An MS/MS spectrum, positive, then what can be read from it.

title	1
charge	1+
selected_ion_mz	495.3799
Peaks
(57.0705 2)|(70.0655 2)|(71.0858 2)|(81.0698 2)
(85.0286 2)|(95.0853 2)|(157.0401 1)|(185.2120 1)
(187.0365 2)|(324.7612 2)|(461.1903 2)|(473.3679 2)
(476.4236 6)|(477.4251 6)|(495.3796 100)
Low-mass fragments fit 95.0853 C7H11+, 85.0286 C4H5O2+, 81.0698 C6H9+, 71.0858 C5H11+, 70.0655 C4H8N+, 57.0705 C4H9+. Often a marker: 70.0655 (proline immonium); isomers are possible. RT 7.4 min.

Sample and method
Sample origin: Homo sapiens
Mass spectrometer: Q Exactive
Clinical group: healthy
Method: C18 positive ESI, Q Exactive
Material: feces
Extract: ethanol-water (9:1)
Data set: Amerindians UrbanizationGradient
